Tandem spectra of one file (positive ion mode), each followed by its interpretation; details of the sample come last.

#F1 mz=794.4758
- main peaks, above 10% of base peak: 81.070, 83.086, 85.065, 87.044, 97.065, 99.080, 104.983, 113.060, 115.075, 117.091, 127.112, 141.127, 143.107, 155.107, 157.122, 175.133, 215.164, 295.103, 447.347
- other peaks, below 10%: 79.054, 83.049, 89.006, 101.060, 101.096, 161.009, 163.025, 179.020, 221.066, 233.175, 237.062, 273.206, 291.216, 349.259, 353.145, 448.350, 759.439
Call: By mass alone: 157.122 C9H17O2+, 155.107 C9H15O2+, 143.107 C8H15O2+, 141.127 C9H17O+, 127.112 C8H15O+, 117.091 C6H13O2+, 115.075 C6H11O2+, 113.060 C6H9O2+, 101.096 C6H13O+, 101.060 C5H9O2+, 99.080 C6H11O+, 97.065 C6H9O+, 87.044 C4H7O2+, 85.065 C5H9O+, 83.086 C6H11+, 81.070 C6H9+. Formula: undetermined. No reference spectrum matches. Eluted at 621 s.

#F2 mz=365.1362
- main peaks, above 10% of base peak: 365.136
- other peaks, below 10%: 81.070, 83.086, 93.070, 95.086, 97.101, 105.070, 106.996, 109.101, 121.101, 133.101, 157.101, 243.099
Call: By mass alone: 157.101 C12H13+, 133.101 C10H13+, 121.101 C9H13+, 109.101 C8H13+, 105.070 C8H9+, 97.101 C7H13+, 95.086 C7H11+, 93.070 C7H9+, 83.086 C6H11+, 81.070 C6H9+. Formula: undetermined. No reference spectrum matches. Eluted at 626 s.

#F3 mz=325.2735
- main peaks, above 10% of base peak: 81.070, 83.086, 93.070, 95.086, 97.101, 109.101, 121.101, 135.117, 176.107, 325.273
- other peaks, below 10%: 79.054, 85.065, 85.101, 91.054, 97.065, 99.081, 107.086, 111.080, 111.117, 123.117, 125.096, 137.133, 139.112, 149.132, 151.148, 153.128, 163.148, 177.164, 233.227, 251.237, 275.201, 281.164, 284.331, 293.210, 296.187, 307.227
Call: By mass alone: 163.148 C12H19+, 151.148 C11H19+, 149.132 C11H17+, 139.112 C9H15O+, 137.133 C10H17+, 135.117 C10H15+, 125.096 C8H13O+, 123.117 C9H15+, 121.101 C9H13+, 111.117 C8H15+, 111.080 C7H11O+, 109.101 C8H13+, 107.086 C8H11+, 97.101 C7H13+, 97.065 C6H9O+, 95.086 C7H11+, 93.070 C7H9+, 85.101 C6H13+, 85.065 C5H9O+, 83.086 C6H11+, 81.070 C6H9+, 79.054 C6H7+. Formula: undetermined. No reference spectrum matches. Eluted at 627 s.

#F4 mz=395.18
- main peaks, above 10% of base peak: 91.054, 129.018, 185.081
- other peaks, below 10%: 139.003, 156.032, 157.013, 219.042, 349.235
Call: By mass alone: 157.013 C6H5O5+, 129.018 C5H5O4+, 91.054 C7H7+. Often a marker: 91.054 (benzyl or tropylium); isomers are possible. Formula: undetermined. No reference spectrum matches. Eluted at 627 s.

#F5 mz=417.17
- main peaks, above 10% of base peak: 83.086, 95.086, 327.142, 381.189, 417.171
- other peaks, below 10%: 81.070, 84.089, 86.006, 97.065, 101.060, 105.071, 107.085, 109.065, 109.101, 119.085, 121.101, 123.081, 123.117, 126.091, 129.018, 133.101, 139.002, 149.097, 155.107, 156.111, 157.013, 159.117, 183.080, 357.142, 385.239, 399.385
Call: By mass alone: 159.117 C12H15+, 155.107 C9H15O2+, 133.101 C10H13+, 129.018 C5H5O4+, 126.091 C7H12NO+, 123.117 C9H15+, 123.081 C8H11O+, 121.101 C9H13+, 119.085 C9H11+, 109.101 C8H13+, 109.065 C7H9O+, 107.085 C8H11+, 101.060 C5H9O2+, 97.065 C6H9O+, 95.086 C7H11+, 83.086 C6H11+, 81.070 C6H9+. Formula: undetermined. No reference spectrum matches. Eluted at 628 s.

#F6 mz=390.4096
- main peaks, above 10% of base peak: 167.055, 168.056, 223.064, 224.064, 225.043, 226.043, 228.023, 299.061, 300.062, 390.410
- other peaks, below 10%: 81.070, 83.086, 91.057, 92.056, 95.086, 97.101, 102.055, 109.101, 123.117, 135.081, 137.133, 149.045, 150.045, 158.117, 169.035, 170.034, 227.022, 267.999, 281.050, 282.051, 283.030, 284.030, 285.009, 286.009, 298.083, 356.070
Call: By mass alone: 168.056 C10H6N3+, 149.045 C5H9O5+, 95.086 C7H11+. Formula: undetermined. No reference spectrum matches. Eluted at 628 s.

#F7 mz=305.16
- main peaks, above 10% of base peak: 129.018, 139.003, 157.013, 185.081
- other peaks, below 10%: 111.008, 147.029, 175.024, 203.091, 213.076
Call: By mass alone: 129.018 C5H5O4+. Formula: undetermined. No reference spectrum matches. Eluted at 631 s.

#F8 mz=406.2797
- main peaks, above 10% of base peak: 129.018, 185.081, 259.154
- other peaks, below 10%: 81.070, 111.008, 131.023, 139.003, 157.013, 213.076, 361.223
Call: By mass alone: 157.013 C6H5O5+, 129.018 C5H5O4+. Formula: undetermined. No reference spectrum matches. Eluted at 632 s.

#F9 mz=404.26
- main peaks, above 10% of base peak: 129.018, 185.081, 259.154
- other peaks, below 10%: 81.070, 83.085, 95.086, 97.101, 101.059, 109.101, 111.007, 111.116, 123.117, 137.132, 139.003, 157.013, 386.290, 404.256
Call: By mass alone: 157.013 C6H5O5+, 129.018 C5H5O4+, 109.101 C8H13+, 95.086 C7H11+. Formula: undetermined. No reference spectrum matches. Eluted at 632 s.

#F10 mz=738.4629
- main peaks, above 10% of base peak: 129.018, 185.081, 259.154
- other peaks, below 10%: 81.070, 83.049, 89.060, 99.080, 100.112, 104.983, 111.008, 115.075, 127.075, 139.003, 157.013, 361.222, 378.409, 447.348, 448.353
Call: By mass alone: 157.013 C6H5O5+, 129.018 C5H5O4+, 83.049 C5H7O+. Formula: undetermined. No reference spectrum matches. Eluted at 633 s.

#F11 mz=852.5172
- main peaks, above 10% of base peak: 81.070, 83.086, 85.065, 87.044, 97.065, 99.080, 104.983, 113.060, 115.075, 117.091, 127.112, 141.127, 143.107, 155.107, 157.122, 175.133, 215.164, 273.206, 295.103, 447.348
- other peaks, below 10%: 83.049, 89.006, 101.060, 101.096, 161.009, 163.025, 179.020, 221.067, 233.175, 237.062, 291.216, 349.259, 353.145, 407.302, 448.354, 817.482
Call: By mass alone: 157.122 C9H17O2+, 155.107 C9H15O2+, 143.107 C8H15O2+, 141.127 C9H17O+, 127.112 C8H15O+, 117.091 C6H13O2+, 115.075 C6H11O2+, 113.060 C6H9O2+, 101.096 C6H13O+, 101.060 C5H9O2+, 99.080 C6H11O+, 97.065 C6H9O+, 87.044 C4H7O2+, 85.065 C5H9O+, 83.086 C6H11+, 83.049 C5H7O+, 81.070 C6H9+. Formula: undetermined. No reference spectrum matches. Eluted at 634 s.

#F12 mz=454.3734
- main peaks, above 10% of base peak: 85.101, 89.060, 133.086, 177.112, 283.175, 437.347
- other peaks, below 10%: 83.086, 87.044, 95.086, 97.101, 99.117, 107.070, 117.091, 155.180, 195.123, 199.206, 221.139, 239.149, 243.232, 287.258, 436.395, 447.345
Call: By mass alone: 133.086 C6H13O3+, 89.060 C4H9O2+, 85.101 C6H13+. Often a marker: 133.086 (polyethylene glycol unit), 89.060 (polyethylene glycol unit); isomers are possible. Formula: undetermined. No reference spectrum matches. Eluted at 637 s.

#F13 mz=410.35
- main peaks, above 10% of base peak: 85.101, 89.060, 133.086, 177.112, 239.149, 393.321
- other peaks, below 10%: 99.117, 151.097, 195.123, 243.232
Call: By mass alone: 133.086 C6H13O3+, 89.060 C4H9O2+, 85.101 C6H13+. Often a marker: 133.086 (polyethylene glycol unit), 89.060 (polyethylene glycol unit); isomers are possible. Formula: undetermined. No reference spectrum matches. Eluted at 637 s.

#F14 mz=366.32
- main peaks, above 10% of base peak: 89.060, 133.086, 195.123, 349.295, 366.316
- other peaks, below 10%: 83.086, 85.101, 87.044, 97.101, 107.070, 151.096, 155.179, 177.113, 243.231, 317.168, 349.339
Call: By mass alone: 133.086 C6H13O3+, 107.070 C4H11O3+, 89.060 C4H9O2+, 85.101 C6H13+. Often a marker: 133.086 (polyethylene glycol unit), 89.060 (polyethylene glycol unit); isomers are possible. Formula: undetermined. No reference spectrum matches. Eluted at 639 s.

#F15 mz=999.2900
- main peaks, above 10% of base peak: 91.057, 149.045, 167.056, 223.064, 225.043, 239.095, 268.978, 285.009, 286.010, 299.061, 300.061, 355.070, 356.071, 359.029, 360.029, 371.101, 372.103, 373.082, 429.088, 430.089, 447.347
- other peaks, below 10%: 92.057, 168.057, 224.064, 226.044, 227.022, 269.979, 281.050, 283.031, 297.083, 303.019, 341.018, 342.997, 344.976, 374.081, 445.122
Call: Likely siloxane background ion. Confidence 0.95. Eluted at 640 s.

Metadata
Source given for the study: environmental samples
MS platform: Q Exactive
Preparation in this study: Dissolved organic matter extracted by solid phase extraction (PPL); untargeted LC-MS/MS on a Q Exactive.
Extract: solid phase extraction PPL
Setting: coral reef incubation experiment
Material: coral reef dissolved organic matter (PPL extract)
Data set: Coral reef DOM - REACTOME Hawaii 2017
